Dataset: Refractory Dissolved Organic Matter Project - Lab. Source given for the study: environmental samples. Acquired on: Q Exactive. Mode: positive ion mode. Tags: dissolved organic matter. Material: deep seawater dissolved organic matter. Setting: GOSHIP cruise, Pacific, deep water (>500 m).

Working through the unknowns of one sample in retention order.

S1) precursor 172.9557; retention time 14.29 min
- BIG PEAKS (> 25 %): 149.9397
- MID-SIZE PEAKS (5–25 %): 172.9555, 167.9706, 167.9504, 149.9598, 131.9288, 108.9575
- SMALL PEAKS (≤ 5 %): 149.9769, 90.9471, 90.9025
Reads as inorganic or metal-containing ion. Estimated probability 0.80.

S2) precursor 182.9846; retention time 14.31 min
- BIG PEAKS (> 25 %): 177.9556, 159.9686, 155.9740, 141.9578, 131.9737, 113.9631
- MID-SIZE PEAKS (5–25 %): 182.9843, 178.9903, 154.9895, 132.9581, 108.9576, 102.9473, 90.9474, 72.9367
Reads as inorganic or metal-containing ion. Estimated probability 0.80.

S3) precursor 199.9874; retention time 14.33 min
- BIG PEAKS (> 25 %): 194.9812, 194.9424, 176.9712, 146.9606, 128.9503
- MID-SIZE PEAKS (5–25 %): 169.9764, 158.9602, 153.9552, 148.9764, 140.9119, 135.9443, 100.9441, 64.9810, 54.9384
Reads as inorganic or metal-containing ion. Estimated probability 0.80.

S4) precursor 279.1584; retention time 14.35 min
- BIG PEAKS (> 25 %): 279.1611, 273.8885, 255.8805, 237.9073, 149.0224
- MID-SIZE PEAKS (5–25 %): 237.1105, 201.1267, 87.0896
Composition C16H23O4+; not identified further. A better scan would help confirm this.

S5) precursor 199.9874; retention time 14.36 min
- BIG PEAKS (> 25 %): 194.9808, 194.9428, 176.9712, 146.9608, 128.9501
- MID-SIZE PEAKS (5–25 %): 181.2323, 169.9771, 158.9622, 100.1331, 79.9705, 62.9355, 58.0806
Reads as inorganic or metal-containing ion. Estimated probability 0.80.

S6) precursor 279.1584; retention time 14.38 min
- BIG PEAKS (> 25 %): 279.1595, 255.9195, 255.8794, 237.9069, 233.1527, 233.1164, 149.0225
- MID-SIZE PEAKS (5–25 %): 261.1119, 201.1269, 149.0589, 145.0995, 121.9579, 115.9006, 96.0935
C16H23O4+; most likely C16H22O4 as [M+H]+. No structure assigned.

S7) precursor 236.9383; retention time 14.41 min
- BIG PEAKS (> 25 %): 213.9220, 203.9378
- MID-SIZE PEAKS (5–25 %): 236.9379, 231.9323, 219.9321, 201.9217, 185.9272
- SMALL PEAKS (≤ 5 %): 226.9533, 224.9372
Reads as inorganic or metal-containing ion. Estimated probability 0.80.

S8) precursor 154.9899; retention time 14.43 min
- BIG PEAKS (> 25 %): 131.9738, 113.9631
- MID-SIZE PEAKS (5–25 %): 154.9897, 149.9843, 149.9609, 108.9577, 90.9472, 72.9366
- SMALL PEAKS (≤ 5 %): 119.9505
Reads as inorganic or metal-containing ion. Estimated probability 0.80.
